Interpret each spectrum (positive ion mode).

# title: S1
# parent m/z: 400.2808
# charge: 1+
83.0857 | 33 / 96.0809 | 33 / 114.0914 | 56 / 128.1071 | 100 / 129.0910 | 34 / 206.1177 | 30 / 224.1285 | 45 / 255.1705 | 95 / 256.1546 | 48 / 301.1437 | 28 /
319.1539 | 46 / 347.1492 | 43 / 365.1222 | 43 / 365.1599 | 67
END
Low-mass fragments fit 129.0910 C7H13O2+, 128.1071 C7H14NO+, 114.0914 C6H12NO+, 96.0809 C6H10N+, 83.0857 C6H11+. It comes off at 326 s.

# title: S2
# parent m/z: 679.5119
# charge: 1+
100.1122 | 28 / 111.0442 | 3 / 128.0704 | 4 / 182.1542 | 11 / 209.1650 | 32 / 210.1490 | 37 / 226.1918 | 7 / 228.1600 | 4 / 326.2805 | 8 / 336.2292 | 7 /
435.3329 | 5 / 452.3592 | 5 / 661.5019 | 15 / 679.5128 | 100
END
Tentatively O=C1CCCCC(=O)NCCCCCCNC(=O)CCCCC(=O)NCCCCCCNC(=O)CCCCC(=O)NCCCCCCN1 or a related isomer (C36H66N6O6, [M+H]+). Estimated probability 0.51. It comes off at 328 s.
Ranked candidates for C36H66N6O6 [M+H]+: O=C1CCCCC(=O)NCCCCCCNC(=O)CCCCC(=O)NCCCCCCNC(=O)CCCCC(=O)NCCCCCCN1: 0.35 | something else: 0.65
Fragment ions: m/z 100.1122 C6H14N+ | m/z 111.0442 C6H7O2+ | m/z 128.0704 C6H10NO2+ | m/z 182.1542 C11H20NO+ | m/z 209.1650 C12H21N2O+ | m/z 210.1490 C12H20NO2+ | m/z 226.1918 C12H24N3O+ | m/z 228.1600 C12H22NO3+ | m/z 326.2805 C18H36N3O2+ | m/z 336.2292 C18H30N3O3+ | m/z 435.3329 C24H43N4O3+ | m/z 452.3592 C24H46N5O3+ | m/z 661.5019 C36H65N6O5+ (H2O lost) | m/z 679.5128 precursor

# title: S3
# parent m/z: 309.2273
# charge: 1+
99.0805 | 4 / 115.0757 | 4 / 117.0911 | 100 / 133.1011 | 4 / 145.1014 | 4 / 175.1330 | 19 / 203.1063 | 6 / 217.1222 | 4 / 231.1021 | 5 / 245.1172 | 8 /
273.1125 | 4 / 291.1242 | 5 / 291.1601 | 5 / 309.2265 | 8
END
Ion formula probably C15H33O6+. Estimated probability 0.80. It comes off at 328 s.
Ranked candidates for C15H32O6 [M+H]+: PPG (5), CC(O)COC(C)COC(C)COC(C)COC(C)CO: 0.13 | something else: 0.87
Fragment ions: m/z 115.0757 C6H11O2+ | m/z 117.0911 C6H13O2+ | m/z 133.1011 C10H13+ | m/z 175.1330 C9H19O3+ | m/z 309.2265 precursor

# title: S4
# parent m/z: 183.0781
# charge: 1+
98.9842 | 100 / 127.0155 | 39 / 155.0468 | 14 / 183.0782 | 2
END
[M+H]+ of C6H15O4P; probably Triethyl phosphate, CCOP(=O)(OCC)OCC or a near isomer. Estimated probability 0.76. It comes off at 330 s.
Ranked candidates for C6H15O4P [M+H]+: Triethyl phosphate, CCOP(=O)(OCC)OCC: 0.49 | something else: 0.51
Fragment ions: m/z 98.9842 H4O4P+ (C6H12 lost) | m/z 127.0155 C2H8O4P+ (C4H8 lost) | m/z 155.0468 C4H12O4P+ (C2H4 lost) | m/z 183.0782 precursor

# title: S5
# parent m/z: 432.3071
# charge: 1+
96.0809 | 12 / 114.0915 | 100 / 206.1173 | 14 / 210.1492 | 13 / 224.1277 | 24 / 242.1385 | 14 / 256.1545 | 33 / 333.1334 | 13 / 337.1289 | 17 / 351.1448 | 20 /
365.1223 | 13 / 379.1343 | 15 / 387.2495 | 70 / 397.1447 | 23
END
Likely formula C21H38N2O6 ([M+NH4]+, ion C21H42N3O6+). Estimated probability 0.72. It comes off at 332 s.
Fragment ions: m/z 96.0809 C6H10N+ | m/z 114.0915 C6H12NO+ | m/z 206.1173 C12H16NO2+ | m/z 210.1492 C12H20NO2+ | m/z 224.1277 C12H18NO3+ | m/z 242.1385 C12H20NO4+ | m/z 256.1545 C13H22NO4+ | m/z 387.2495 C19H35N2O6+ (C2H7N lost)

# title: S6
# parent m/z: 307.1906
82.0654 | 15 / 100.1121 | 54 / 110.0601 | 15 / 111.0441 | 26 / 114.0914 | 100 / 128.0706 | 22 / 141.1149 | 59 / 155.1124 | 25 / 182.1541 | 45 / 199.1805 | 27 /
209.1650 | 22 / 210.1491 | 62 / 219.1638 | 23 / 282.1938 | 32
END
Composition C18H27O4+; not identified further. A better scan would help confirm this. Some main peaks are unassigned, so the spectrum may be mixed. It comes off at 333 s.

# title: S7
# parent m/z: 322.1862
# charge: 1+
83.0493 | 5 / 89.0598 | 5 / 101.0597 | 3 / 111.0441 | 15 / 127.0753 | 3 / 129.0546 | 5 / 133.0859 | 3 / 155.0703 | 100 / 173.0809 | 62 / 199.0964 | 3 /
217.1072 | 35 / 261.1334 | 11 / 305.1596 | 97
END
Tentatively 1,4,7,10,13-pentaoxacyclononadecane-14,19-dione, O=C1CCCCC(=O)OCCOCCOCCOCCO1 (C14H24O7, [M+NH4]+). Estimated probability 0.53. It comes off at 334 s.
Ranked candidates for C14H24O7 [M+NH4]+: 1,4,7,10,13-pentaoxacyclononadecane-14,19-dione, O=C1CCCCC(=O)OCCOCCOCCOCCO1: 0.53 | something else: 0.47
Fragment ions: m/z 83.0493 C5H7O+ | m/z 89.0598 C4H9O2+ | m/z 111.0441 C6H7O2+ | m/z 129.0546 C6H9O3+ | m/z 155.0703 C8H11O3+ | m/z 173.0809 C8H13O4+ | m/z 217.1072 C10H17O5+ | m/z 261.1334 C12H21O6+ (C2H7NO lost) | m/z 305.1596 C14H25O7+ (NH3 lost)

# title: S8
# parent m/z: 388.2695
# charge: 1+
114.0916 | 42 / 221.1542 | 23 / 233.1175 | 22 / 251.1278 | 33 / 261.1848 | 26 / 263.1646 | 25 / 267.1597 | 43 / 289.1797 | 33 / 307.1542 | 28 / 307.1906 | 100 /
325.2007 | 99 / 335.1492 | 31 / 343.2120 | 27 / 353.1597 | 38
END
Losses from the precursor: C2H7N to 343.2120. Ranked ion formulas (unconfirmed): C20H38NO6+, score 0.52. Assuming C20H38NO6+: peaks explained: 343.2120 C18H31O6+, 325.2007 C18H29O5+, 307.1906 C18H27O4+, 289.1797 C18H25O3+, 261.1848 C17H25O2+, 114.0916 C6H12NO+. It comes off at 334 s.

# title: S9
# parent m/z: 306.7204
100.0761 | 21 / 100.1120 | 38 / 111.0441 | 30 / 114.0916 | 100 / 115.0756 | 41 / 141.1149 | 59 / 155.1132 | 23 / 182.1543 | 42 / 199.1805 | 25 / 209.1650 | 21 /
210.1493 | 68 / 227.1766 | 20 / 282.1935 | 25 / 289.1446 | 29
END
Low-mass fragments fit 100.1120 C6H14N+, 100.0761 C5H10NO+. It comes off at 336 s.

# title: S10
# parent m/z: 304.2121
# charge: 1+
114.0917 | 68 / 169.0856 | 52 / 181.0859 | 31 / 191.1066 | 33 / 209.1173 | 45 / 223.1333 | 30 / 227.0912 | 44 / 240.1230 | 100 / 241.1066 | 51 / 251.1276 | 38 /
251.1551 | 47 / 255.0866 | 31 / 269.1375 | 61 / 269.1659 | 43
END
Ion formula probably C15H30NO5+. Another ion of the same compound would help confirm this. It comes off at 336 s.

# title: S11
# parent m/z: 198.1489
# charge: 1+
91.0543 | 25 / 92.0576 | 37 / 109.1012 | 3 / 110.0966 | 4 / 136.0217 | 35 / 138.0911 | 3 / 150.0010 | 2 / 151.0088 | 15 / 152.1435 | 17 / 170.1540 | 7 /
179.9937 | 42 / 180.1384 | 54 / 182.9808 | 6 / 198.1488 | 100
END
Composition C11H20NO2+; not identified further. It comes off at 337 s.

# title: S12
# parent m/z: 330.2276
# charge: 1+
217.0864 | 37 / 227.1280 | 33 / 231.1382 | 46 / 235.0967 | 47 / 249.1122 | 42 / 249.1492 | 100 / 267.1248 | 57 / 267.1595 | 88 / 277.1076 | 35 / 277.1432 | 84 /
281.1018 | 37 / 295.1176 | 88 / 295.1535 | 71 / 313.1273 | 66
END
Likely formula C17H28O5 ([M+NH4]+, ion C17H32NO5+). It comes off at 338 s.

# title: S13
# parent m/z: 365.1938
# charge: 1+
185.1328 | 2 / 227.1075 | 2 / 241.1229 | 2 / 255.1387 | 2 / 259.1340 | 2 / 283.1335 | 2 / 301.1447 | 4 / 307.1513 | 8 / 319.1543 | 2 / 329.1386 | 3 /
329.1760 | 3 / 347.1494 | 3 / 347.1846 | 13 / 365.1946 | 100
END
Composition C18H30NaO6+; not identified further. A better scan would help confirm this. It comes off at 338 s.

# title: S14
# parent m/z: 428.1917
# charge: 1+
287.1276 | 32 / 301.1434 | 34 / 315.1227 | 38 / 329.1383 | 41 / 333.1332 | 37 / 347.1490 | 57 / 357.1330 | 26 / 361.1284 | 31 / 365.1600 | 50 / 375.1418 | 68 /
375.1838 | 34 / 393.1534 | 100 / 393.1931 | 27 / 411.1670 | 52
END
Likely formula C20H26O9 ([M+NH4]+, ion C20H30NO9+). Estimated probability 0.98. It comes off at 339 s.
Fragment ions: m/z 287.1276 C17H19O4+ | m/z 301.1434 C18H21O4+ | m/z 315.1227 C18H19O5+ | m/z 329.1383 C19H21O5+ (CH9NO4 lost) | m/z 333.1332 C18H21O6+ (C2H9NO3 lost) | m/z 347.1490 C19H23O6+ (CH7NO3 lost) | m/z 357.1330 C20H21O6+ (H9NO3 lost) | m/z 361.1284 C19H21O7+ (CH9NO2 lost) | m/z 365.1600 C19H25O7+ (CH5NO2 lost)

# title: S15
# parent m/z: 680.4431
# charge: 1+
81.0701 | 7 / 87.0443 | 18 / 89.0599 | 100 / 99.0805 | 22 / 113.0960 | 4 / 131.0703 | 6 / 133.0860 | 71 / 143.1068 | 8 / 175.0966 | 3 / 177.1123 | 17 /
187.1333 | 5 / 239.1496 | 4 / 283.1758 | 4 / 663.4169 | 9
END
Tentatively OCCOCCOCCOCCOCCOCCOCCCCOCCOCCOCCOCCOCCOCCOCCO or a related isomer (C30H62O15, [M+NH4]+). Estimated probability 0.52. It comes off at 340 s.
Ranked candidates for C30H62O15 [M+NH4]+: CCOCCOCCOCCOCCOCCOCCOCCOCCOCCOCCOCCOCCOCCOCCO: 0.30 | OCCOCCOCCOCCOCCOCCOCCCCOCCOCCOCCOCCOCCOCCOCCO: 0.17 | something else: 0.53
Fragment ions: m/z 81.0701 C6H9+ | m/z 87.0443 C4H7O2+ | m/z 89.0599 C4H9O2+ | m/z 99.0805 C6H11O+ | m/z 113.0960 C7H13O+ | m/z 131.0703 C6H11O3+ | m/z 133.0860 C6H13O3+ | m/z 143.1068 C8H15O2+ | m/z 177.1123 C8H17O4+ | m/z 187.1333 C10H19O3+ | m/z 239.1496 C10H23O6+ | m/z 283.1758 C12H27O7+ | m/z 663.4169 C30H63O15+ (NH3 lost)

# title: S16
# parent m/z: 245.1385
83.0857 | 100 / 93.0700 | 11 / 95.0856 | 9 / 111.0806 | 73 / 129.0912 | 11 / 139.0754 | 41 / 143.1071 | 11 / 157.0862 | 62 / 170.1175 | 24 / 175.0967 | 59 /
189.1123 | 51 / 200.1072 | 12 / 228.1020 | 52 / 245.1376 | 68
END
Likely formula C12H20O5 ([M+H]+, ion C12H21O5+). Estimated probability 0.84. It comes off at 340 s.
Fragment ions: m/z 83.0857 C6H11+ | m/z 93.0700 C7H9+ | m/z 95.0856 C7H11+ | m/z 111.0806 C7H11O+ | m/z 129.0912 C7H13O2+ | m/z 139.0754 C8H11O2+ | m/z 143.1071 C8H15O2+ | m/z 157.0862 C8H13O3+ (C4H8O2 lost) | m/z 175.0967 C8H15O4+ (C4H6O lost) | m/z 189.1123 C9H17O4+ (C3H4O lost) | m/z 245.1376 precursor

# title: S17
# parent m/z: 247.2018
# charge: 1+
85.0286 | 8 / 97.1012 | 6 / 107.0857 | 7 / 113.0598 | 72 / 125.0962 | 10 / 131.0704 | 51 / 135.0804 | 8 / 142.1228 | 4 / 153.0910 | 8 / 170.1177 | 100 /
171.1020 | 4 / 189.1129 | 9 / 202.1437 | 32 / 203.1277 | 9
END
Ion formula probably C12H27N2O3+. Another ion of the same compound would help confirm this. Estimated probability 0.74. It comes off at 342 s.
Fragment ions: m/z 85.0286 C4H5O2+ | m/z 97.1012 C7H13+ | m/z 107.0857 C8H11+ | m/z 113.0598 C6H9O2+ | m/z 125.0962 C8H13O+ | m/z 131.0704 C6H11O3+ | m/z 135.0804 C9H11O+ | m/z 142.1228 C8H16NO+ | m/z 170.1177 C9H16NO2+ (C3H11NO lost) | m/z 202.1437 C10H20NO3+ (C2H7N lost)

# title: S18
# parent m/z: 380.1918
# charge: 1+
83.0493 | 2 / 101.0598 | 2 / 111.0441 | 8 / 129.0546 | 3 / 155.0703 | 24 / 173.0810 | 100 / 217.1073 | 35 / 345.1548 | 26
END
[M+NH4]+ of C16H26O9, probably O=C(O)CCCCC(=O)OCCOCCOC(=O)CCCCC(=O)O. Estimated probability 0.79. It comes off at 344 s.
Ranked candidates for C16H26O9 [M+NH4]+: O=C(O)CCCCC(=O)OCCOCCOC(=O)CCCCC(=O)O: 0.79 | something else: 0.21
Fragment ions: m/z 111.0441 C6H7O2+ | m/z 155.0703 C8H11O3+ | m/z 173.0810 C8H13O4+ | m/z 217.1073 C10H17O5+ | m/z 345.1548 C16H25O8+ (H2O + NH3 lost)

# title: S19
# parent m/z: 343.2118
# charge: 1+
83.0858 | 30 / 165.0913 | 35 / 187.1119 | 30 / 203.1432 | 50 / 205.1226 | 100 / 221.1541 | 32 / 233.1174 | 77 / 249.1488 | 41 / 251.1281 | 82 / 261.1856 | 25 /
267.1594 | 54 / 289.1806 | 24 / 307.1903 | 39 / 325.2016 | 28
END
Ion formula probably C18H31O6+. Estimated probability 0.81. It comes off at 349 s.
Fragment ions: m/z 83.0858 C6H11+ | m/z 165.0913 C10H13O2+ | m/z 187.1119 C13H15O+ | m/z 221.1541 C14H21O2+ | m/z 249.1488 C15H21O3+ (C3H10O3 lost) | m/z 261.1856 C17H25O2+ (CH6O4 lost) | m/z 267.1594 C15H23O4+ (C3H8O2 lost) | m/z 289.1806 C18H25O3+ (3 H2O lost) | m/z 307.1903 C18H27O4+ (2 H2O lost) | m/z 325.2016 C18H29O5+ (H2O lost)

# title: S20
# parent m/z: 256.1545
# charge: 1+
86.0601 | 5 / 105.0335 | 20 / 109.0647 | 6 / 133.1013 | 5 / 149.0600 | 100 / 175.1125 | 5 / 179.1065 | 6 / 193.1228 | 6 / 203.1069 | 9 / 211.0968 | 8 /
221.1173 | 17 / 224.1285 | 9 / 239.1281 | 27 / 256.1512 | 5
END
Likely formula C13H18O4 ([M+NH4]+, ion C13H22NO4+). Some main peaks are unassigned, so the spectrum may be mixed. It comes off at 350 s.

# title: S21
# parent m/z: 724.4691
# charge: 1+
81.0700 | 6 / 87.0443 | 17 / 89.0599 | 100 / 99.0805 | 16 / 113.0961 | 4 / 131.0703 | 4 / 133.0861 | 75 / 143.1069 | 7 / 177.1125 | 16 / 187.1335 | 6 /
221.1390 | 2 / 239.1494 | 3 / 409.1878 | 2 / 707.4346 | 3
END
Ion formula probably C32H70NO16+. Estimated probability 0.59. It comes off at 351 s.
Ranked candidates for C32H66O16 [M+NH4]+: OCCOCCOCCOCCOCCOCCOCCOCCCCOCCOCCOCCOCCOCCOCCOCCO (in silico): 0.11 | CCOCCOCCOCCOCCOCCOCCOCCOCCOCCOCCOCCOCCOCCOCCOCCO: 0.04 | something else: 0.85
Fragment ions: m/z 81.0700 C6H9+ | m/z 87.0443 C4H7O2+ | m/z 89.0599 C4H9O2+ | m/z 99.0805 C6H11O+ | m/z 131.0703 C6H11O3+ | m/z 133.0861 C6H13O3+ | m/z 143.1069 C8H15O2+ | m/z 177.1125 C8H17O4+ | m/z 187.1335 C10H19O3+

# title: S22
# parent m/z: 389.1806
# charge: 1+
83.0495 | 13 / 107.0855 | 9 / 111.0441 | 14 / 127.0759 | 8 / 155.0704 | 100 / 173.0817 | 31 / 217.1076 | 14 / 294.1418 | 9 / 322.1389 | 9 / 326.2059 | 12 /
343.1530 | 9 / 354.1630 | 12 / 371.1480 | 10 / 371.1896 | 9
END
Ion formula probably C18H29O9+. Estimated probability 0.57. It comes off at 352 s.
Fragment ions: m/z 83.0495 C5H7O+ | m/z 107.0855 C8H11+ | m/z 111.0441 C6H7O2+ | m/z 127.0759 C7H11O2+ | m/z 155.0704 C8H11O3+ | m/z 173.0817 C8H13O4+ | m/z 217.1076 C10H17O5+

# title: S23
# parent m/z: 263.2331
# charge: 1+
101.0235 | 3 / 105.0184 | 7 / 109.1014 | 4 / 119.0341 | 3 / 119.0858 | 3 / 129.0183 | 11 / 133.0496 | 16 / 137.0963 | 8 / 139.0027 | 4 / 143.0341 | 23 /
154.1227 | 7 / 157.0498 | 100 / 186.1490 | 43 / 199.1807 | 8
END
No annotation. It comes off at 354 s.

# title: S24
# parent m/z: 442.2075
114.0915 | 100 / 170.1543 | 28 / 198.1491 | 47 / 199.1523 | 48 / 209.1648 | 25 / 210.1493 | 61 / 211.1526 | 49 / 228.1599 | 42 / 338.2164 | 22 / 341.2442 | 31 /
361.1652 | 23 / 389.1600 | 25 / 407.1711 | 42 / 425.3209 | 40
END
Composition C21H32NO9+; not identified further. A better scan would help confirm this. Estimated probability 0.97. It comes off at 356 s.
Fragment ions: m/z 170.1543 C10H20NO+ | m/z 198.1491 C11H20NO2+ | m/z 210.1493 C12H20NO2+ | m/z 228.1599 C12H22NO3+ | m/z 361.1652 C20H25O6+ (CH7NO3 lost) | m/z 389.1600 C21H25O7+ (2 H2O + NH3 lost) | m/z 407.1711 C21H27O8+ (H2O + NH3 lost)

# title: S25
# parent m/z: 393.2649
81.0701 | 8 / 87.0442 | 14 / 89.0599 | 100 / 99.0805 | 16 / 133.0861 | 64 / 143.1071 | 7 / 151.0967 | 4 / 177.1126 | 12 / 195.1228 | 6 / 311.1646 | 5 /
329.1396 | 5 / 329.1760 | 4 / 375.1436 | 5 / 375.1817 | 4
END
Low-mass fragments fit 143.1071 C8H15O2+, 133.0861 C6H13O3+, 99.0805 C6H11O+, 89.0599 C4H9O2+, 87.0442 C4H7O2+, 81.0701 C6H9+. Commonly read as 133.0861 (polyethylene glycol unit), 89.0599 (polyethylene glycol unit), though other structures fit. Ranked ion formulas (unconfirmed): C23H37O5+, score 0.33. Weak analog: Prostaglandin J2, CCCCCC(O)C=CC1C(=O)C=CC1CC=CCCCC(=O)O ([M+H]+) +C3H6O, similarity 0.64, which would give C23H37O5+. It comes off at 358 s.

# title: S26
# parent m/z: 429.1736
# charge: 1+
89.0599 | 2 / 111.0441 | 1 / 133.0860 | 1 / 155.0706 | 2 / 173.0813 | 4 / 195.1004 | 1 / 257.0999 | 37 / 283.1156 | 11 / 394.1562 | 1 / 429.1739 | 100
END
Tentatively O=C(O)CCCCC(=O)OCCOCCOCCOC(=O)CCCCC(=O)O or a related isomer (C18H30O10, [M+Na]+). Estimated probability 0.51. It comes off at 358 s.
Ranked candidates for C18H30O10 [M+Na]+: O=C(O)CCCCC(=O)OCCOCCOCCOC(=O)CCCCC(=O)O: 0.38 | something else: 0.62
Fragment ions: m/z 89.0599 C4H9O2+ | m/z 155.0706 C8H11O3+ | m/z 173.0813 C8H13O4+ | m/z 257.0999 C10H18NaO6+ | m/z 283.1156 C12H20NaO6+ | m/z 429.1739 precursor

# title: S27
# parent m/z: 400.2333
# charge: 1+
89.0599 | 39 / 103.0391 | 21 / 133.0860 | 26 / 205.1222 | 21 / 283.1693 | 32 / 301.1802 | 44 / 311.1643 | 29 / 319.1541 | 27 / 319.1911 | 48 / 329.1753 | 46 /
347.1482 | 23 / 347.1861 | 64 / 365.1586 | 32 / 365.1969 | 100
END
Likely formula C20H30O7 ([M+NH4]+, ion C20H34NO7+). Estimated probability 0.88. It comes off at 362 s.
Fragment ions: m/z 89.0599 C4H9O2+ | m/z 103.0391 C4H7O3+ | m/z 133.0860 C6H13O3+ | m/z 205.1222 C13H17O2+ | m/z 283.1693 C19H23O2+ | m/z 301.1802 C19H25O3+ (CH9NO4 lost) | m/z 311.1643 C20H23O3+ (H11NO4 lost) | m/z 319.1541 C18H23O5+ (C2H11NO2 lost) | m/z 319.1911 C19H27O4+ (CH7NO3 lost) | m/z 329.1753 C20H25O4+ (H9NO3 lost) | m/z 347.1861 C20H27O5+ (2 H2O + NH3 lost) | m/z 365.1969 C20H29O6+ (H2O + NH3 lost)

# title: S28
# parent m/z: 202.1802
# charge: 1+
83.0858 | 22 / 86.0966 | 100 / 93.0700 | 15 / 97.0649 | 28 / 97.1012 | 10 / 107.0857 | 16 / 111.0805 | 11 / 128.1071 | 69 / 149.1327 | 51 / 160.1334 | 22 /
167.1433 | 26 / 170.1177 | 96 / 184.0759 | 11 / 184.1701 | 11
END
Likely formula C11H23NO2 ([M+H]+, ion C11H24NO2+). Estimated probability 0.71. It comes off at 362 s.
Ranked candidates for C11H23NO2 [M+H]+: 3-hydroxyundecanamide, CCCCCCCCC(O)CC(N)=O: 0.10 | 11-hydroxyundecanamide, NC(=O)CCCCCCCCCCO: 0.07 | something else: 0.83
Fragment ions: m/z 83.0858 C6H11+ | m/z 86.0966 C5H12N+ | m/z 93.0700 C7H9+ | m/z 97.0649 C6H9O+ | m/z 97.1012 C7H13+ | m/z 107.0857 C8H11+ (C3H13NO2 lost) | m/z 111.0805 C7H11O+ (C4H13NO lost) | m/z 128.1071 C7H14NO+ (C4H10O lost) | m/z 149.1327 C11H17+ (2 H2O + NH3 lost) | m/z 160.1334 C8H18NO2+ (C3H6 lost) | m/z 167.1433 C11H19O+ (H2O + NH3 lost) | m/z 184.1701 C11H22NO+ (H2O lost)

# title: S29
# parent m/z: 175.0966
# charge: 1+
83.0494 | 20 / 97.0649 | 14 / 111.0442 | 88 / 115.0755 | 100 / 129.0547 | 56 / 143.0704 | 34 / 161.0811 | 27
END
[M+H]+ of C8H14O4, probably Dimethyl adipate, COC(=O)CCCCC(=O)OC. Estimated probability 0.75. It comes off at 363 s.
Ranked candidates for C8H14O4 [M+H]+: Dimethyl adipate, COC(=O)CCCCC(=O)OC: 0.75 | something else: 0.25
Fragment ions: m/z 83.0494 C5H7O+ (C3H8O3 lost) | m/z 97.0649 C6H9O+ (C2H6O3 lost) | m/z 111.0442 C6H7O2+ (C2H8O2 lost) | m/z 115.0755 C6H11O2+ (C2H4O2 lost) | m/z 129.0547 C6H9O3+ (C2H6O lost) | m/z 143.0704 C7H11O3+ (CH4O lost) | m/z 161.0811 C7H13O4+ (CH2 lost)

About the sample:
Source given for the study: environmental samples
Instrument: Q Exactive
Material: reef water dissolved organic matter
Setting: coral reef
Title: Moorea2021 Diel PearlJam Recharge
